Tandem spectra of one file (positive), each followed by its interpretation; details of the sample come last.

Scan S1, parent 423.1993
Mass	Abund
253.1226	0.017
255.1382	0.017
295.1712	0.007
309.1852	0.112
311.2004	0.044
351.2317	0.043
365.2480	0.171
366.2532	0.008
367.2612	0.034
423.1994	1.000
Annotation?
Ion formula C20H32NaO8+; adduct and structure open. This ion alone may not settle the call. RT 12.3 min.

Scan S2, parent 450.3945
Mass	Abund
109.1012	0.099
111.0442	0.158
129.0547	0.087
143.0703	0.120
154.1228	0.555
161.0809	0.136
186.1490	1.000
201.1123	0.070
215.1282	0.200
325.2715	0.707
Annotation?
Ion C28H52NO3+, likely [M+H]+ of C28H51NO3; structure open. (p = 0.87). RT 12.1 min.
Peak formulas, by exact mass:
- m/z 109.1012 C8H13+
- m/z 111.0442 C6H7O2+
- m/z 129.0547 C6H9O3+
- m/z 143.0703 C7H11O3+
- m/z 154.1228 C9H16NO+
- m/z 186.1490 C10H20NO2+

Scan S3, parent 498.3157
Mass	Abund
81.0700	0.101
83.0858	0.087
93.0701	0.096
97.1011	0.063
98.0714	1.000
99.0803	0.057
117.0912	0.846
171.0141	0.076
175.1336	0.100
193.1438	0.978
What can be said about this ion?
Fragments with one fitting formula: 117.0912 C6H13O2+, 99.0803 C6H11O+, 98.0714 C4H8N3+, 97.1011 C7H13+, 93.0701 C7H9+, 83.0858 C6H11+, 81.0700 C6H9+. No confident formula. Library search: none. RT 12.1 min.

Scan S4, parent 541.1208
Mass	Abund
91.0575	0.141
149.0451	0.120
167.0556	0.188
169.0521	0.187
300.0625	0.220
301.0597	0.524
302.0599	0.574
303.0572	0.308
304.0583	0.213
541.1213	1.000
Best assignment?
Fragments with one fitting formula: 149.0451 C5H9O5+. No confident formula. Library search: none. RT 12.4 min.

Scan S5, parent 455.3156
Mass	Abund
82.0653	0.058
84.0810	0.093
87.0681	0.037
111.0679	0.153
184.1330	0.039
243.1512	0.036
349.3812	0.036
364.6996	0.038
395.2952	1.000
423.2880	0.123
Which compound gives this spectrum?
Neutral losses: C2H4O2 to 395.2952. Fragments with one fitting formula: 84.0810 C5H10N+, 82.0653 C5H8N+. No confident formula. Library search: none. RT 12.4 min.

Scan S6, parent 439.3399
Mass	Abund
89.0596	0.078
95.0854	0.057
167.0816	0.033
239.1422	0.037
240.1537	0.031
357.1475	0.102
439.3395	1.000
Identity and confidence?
Ion formula C24H48NaO5+; adduct and structure open. This ion alone may not settle the call. RT 12.1 min.

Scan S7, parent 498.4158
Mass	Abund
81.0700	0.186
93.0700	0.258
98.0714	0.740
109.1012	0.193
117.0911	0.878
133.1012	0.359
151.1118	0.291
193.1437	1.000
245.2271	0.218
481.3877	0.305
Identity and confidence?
Ion C29H56NO5+, likely [M+NH4]+ of C29H52O5; structure open. A better scan would help confirm this. (p = 0.91). RT 12.1 min.
Peak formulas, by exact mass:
- m/z 81.0700 C6H9+
- m/z 93.0700 C7H9+
- m/z 109.1012 C8H13+
- m/z 117.0911 C6H13O2+
- m/z 133.1012 C10H13+
- m/z 151.1118 C10H15O+
- m/z 193.1437 C9H21O4+
- m/z 245.2271 C18H29+

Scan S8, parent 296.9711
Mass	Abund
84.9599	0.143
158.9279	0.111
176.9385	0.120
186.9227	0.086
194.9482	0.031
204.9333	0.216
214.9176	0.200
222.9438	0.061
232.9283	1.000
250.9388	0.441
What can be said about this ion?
Reads as inorganic or metal-containing ion. (p = 0.80). RT 13.2 min.

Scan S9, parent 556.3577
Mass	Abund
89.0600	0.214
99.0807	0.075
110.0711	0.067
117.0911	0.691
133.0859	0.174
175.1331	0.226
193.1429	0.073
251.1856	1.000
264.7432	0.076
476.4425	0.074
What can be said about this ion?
Fragments with one fitting formula: 133.0859 C6H13O3+, 117.0911 C6H13O2+, 110.0711 C5H8N3+, 99.0807 C6H11O+, 89.0600 C4H9O2+. Possible markers: 133.0859 (polyethylene glycol unit), 89.0600 (polyethylene glycol unit). No confident formula. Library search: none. RT 12.4 min.

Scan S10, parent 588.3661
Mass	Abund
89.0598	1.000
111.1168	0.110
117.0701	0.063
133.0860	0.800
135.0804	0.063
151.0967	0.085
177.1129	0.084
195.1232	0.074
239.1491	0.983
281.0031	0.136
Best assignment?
Fragments with one fitting formula: 151.0967 C6H15O4+, 135.0804 C9H11O+, 133.0860 C6H13O3+, 117.0701 C9H9+, 111.1168 C8H15+, 89.0598 C4H9O2+. Possible markers: 133.0860 (polyethylene glycol unit), 89.0598 (polyethylene glycol unit). No confident formula. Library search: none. RT 11.9 min.

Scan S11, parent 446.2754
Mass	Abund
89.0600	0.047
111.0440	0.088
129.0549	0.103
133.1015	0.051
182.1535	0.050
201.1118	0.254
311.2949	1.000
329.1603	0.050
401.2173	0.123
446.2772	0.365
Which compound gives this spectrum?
Ion formula probably C22H40NO8+. A better scan would help confirm this. (p = 0.71). RT 12.3 min.
Peak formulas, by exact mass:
- m/z 89.0600 C4H9O2+
- m/z 111.0440 C6H7O2+
- m/z 129.0549 C6H9O3+
- m/z 133.1015 C10H13+
- m/z 182.1535 C11H20NO+
- m/z 201.1118 C10H17O4+
- m/z 311.2949 C20H39O2+ loss of C2HNO6
- m/z 329.1603 C16H25O7+ loss of C6H15NO
- m/z 401.2173 C20H33O8+ loss of C2H7N
- m/z 446.2772 C22H40NO8+ precursor

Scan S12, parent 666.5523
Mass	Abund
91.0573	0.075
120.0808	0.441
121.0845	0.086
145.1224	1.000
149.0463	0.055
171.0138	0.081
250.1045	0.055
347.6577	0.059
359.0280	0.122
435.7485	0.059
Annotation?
Candidate ion formulas, none certain: C36H76NO9+ 0.53. If C36H76NO9+: fragments: 171.0138 C3H7O8+, 145.1224 C8H17O2+. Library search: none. RT 12.5 min.

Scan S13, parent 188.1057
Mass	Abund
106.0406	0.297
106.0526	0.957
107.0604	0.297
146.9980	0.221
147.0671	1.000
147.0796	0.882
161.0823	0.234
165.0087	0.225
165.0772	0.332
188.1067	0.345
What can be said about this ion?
Fragments with one fitting formula: 161.0823 C8H9N4+, 147.0671 C7H7N4+. No confident formula. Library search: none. RT 12.8 min.

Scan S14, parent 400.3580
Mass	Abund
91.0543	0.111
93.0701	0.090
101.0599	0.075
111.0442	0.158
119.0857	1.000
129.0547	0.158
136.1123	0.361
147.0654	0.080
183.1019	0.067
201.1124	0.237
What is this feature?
Ion C27H46NO+, likely [M+H]+ of C27H45NO; structure open. (p = 0.81). RT 12.3 min.
Peak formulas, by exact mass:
- m/z 91.0543 C7H7+
- m/z 93.0701 C7H9+
- m/z 119.0857 C9H11+
- m/z 136.1123 C9H14N+

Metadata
Source given for the study: environmental samples
Instrument: Q Exactive
Study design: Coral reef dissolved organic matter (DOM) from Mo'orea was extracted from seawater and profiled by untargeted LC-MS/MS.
Material: seawater DOM (PPL extract)
Setting: coral reef, Mo'orea
Method: Q Exactive LC-MS/MS, PPL extract
Study: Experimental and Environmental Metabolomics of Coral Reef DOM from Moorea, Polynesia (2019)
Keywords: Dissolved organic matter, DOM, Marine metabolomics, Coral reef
